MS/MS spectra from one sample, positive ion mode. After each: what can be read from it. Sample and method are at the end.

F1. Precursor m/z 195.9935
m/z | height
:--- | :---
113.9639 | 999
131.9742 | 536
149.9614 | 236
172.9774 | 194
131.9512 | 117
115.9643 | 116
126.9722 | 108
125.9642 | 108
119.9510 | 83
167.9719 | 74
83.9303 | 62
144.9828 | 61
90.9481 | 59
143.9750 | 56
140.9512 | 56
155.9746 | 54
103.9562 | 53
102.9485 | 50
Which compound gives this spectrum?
Likely inorganic or metal-containing ion. (p = 0.80). RT 469 s.

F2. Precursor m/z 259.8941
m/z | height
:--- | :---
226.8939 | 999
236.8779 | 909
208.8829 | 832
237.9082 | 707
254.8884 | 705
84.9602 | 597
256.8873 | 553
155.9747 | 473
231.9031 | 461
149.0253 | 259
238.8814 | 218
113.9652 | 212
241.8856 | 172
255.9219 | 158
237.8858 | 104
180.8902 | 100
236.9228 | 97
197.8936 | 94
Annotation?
Likely inorganic or metal-containing ion. (p = 0.80). RT 471 s.

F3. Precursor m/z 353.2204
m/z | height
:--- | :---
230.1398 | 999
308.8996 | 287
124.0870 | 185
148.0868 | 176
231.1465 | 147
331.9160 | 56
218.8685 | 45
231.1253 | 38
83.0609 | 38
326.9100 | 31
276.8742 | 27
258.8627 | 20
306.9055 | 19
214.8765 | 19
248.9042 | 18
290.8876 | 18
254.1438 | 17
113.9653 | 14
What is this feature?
Reads as magnesium adduct ion (MgC13H35N3O4S+). (p = 0.71). RT 470 s.

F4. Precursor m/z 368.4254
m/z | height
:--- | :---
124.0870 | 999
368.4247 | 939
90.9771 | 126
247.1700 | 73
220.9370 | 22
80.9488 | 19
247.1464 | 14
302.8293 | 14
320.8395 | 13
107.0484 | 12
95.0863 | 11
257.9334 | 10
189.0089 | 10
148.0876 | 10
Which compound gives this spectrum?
Ion formula probably C25H54N+. This scan alone may not settle the call. Some main peaks are unassigned, so the spectrum may be mixed. RT 468 s.

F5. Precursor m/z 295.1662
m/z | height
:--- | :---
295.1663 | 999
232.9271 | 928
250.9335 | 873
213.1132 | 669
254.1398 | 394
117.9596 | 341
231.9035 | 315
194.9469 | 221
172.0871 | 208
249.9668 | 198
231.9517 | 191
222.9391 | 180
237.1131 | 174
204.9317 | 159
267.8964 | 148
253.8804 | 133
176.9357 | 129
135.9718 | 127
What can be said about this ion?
Ion formula probably C16H19N6+. This scan alone may not settle the call. Some main peaks are unassigned, so the spectrum may be mixed. RT 470 s.

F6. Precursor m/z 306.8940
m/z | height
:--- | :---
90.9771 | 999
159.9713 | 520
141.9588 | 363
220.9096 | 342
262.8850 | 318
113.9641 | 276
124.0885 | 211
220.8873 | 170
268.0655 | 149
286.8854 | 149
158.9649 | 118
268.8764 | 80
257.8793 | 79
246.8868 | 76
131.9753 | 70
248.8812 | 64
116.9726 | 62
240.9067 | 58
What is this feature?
Likely inorganic or metal-containing ion. (p = 0.65). RT 469 s.

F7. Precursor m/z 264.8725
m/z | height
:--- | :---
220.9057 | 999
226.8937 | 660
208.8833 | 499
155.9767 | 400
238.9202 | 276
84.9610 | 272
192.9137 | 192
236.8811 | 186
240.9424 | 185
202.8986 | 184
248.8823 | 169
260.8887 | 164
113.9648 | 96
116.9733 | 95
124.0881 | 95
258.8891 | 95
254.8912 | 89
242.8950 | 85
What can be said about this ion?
Likely inorganic or metal-containing ion. (p = 0.80). RT 472 s.

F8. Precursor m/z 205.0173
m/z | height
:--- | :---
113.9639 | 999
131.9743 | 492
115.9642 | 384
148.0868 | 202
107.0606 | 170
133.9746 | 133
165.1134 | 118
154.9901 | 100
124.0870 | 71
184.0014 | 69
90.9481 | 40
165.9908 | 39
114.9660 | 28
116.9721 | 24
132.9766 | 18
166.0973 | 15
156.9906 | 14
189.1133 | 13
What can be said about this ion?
Likely inorganic or metal-containing ion. This scan alone may not settle the call. (p = 0.78). RT 470 s.

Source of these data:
Source given for the study: environmental samples
Instrument: Q Exactive
Preparation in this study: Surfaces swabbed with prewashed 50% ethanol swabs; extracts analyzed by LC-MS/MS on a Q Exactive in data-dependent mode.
Setting: roommates apartment
Extract: 50% ethanol swab
Material: surface swab
Study: MS Human Habitat Group 4
MassIVE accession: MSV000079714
